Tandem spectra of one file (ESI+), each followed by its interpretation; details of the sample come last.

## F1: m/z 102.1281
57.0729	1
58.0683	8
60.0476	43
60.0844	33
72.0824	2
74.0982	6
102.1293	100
Ion formula probably C6H16N+. Retention 476 s.

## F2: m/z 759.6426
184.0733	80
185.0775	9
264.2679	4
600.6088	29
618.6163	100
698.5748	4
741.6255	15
Ion formula probably C43H88N2O6P+. Confidence 0.86. Retention 480 s.
Peak assignments: 184.0733 C5H15NO4P+; 264.2679 C18H34N+; 600.6088 C41H78NO+; 618.6163 C41H80NO2+; 741.6255 C43H86N2O5P+ (loss of H2O)

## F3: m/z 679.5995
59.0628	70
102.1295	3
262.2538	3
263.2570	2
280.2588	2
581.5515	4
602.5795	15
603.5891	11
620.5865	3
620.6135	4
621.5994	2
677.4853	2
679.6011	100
The ion is C41H79N2O5+. This ion alone may not settle the call. Retention 482 s.

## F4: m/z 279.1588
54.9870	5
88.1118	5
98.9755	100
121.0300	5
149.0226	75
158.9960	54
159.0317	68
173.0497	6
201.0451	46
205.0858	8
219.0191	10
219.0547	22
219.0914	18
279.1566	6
Ion formula probably C16H23O4+. May be an in-source fragment. Much of the strong signal is not assigned to this ion. Retention 487 s.

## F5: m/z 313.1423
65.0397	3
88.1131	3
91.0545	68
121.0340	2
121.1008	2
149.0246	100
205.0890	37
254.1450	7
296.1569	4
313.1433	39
The ion is C19H21O4+. A better scan would help confirm this. Retention 487 s.

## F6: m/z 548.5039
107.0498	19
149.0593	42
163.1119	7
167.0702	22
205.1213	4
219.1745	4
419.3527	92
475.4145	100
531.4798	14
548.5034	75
[M+NH4]+ of C35H62O3; probably Irganox 1076, CCCCCCCCCCCCCCCCCCOC(=O)CCc1cc(C(C)(C)C)c(O)c(C(C)(C)C)c1 or a near isomer. Class: Fatty Acyls. Confidence 0.87. Retention 487 s.
Peak assignments: 107.0498 C7H7O+; 149.0593 C9H9O2+; 163.1119 C11H15O+; 167.0702 C9H11O3+; 419.3527 C27H47O3+; 475.4145 C31H55O3+ (loss of C4H11N); 531.4798 C35H63O3+ (loss of NH3); 548.5034 C35H66NO3+ precursor
Structure candidates for C35H62O3 [M+NH4]+, most likely first: Irganox 1076, CCCCCCCCCCCCCCCCCCOC(=O)CCc1cc(C(C)(C)C)c(O)c(C(C)(C)C)c1 39%; octadecyl 3-(2,3-ditert-butyl-4-hydroxyphenyl)propanoate, CCCCCCCCCCCCCCCCCCOC(=O)CCc1ccc(O)c(C(C)(C)C)c1C(C)(C)C 3%; something else 58%

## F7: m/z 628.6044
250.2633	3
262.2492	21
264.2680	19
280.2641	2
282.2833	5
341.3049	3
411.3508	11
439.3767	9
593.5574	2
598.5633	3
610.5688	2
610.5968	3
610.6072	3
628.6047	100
The ion is C42H78NO2+. A better scan would help confirm this. Retention 487 s.

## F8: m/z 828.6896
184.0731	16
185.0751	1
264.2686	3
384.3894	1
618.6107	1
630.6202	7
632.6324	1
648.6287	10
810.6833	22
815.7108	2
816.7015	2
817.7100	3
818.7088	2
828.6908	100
Mass differences fit H2O to 810.6833, C6H12O6 to 648.6287. Retention 488 s.

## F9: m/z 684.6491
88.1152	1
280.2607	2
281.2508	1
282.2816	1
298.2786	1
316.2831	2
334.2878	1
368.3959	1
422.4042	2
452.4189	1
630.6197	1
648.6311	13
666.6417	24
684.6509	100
Tentatively the lipid Cer 42:0;O4 (C42H85NO5, [M+H]+). Confidence 0.56. Retention 502 s.
Peak assignments: 316.2831 C18H38NO3+; 648.6311 C42H82NO3+ (loss of 2 H2O); 666.6417 C42H84NO4+ (loss of H2O); 684.6509 C42H86NO5+ precursor

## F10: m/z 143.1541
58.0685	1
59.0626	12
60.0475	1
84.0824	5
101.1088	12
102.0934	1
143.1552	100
Ion formula probably C8H19N2+. The call may need more than this one scan. Retention 504 s.

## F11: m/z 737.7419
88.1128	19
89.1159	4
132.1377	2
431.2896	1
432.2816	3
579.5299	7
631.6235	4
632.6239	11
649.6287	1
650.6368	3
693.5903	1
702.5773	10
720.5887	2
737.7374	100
Low-mass fragments fit 132.1377 C7H18NO+, 88.1128 C5H14N+. Retention 511 s.

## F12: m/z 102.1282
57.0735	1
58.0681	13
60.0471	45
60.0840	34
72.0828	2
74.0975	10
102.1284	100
Ion formula probably C6H16N+. Retention 512 s.

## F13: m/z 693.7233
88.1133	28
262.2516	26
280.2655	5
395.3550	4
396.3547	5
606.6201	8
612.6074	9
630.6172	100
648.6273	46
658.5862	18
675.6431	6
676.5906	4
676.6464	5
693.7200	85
Likely inorganic or metal-containing ion. A better scan would help confirm this. Confidence 0.78. Retention 515 s.

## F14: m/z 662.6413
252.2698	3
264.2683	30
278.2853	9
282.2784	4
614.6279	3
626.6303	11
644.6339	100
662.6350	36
Tentatively the lipid Cer 43:2;O2 (C43H83NO3, [M+H]+). Confidence 0.58. Retention 517 s.
Peak assignments: 264.2683 C18H34N+; 278.2853 C19H36N+; 282.2784 C18H36NO+; 644.6339 C43H82NO2+ (loss of H2O)

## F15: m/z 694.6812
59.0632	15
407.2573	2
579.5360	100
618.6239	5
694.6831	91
Likely inorganic or metal-containing ion. Confidence 0.80. Retention 518 s.

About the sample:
Species: Homo sapiens
Material: plasma
Method: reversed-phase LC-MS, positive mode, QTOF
Treatment: rest
Clinical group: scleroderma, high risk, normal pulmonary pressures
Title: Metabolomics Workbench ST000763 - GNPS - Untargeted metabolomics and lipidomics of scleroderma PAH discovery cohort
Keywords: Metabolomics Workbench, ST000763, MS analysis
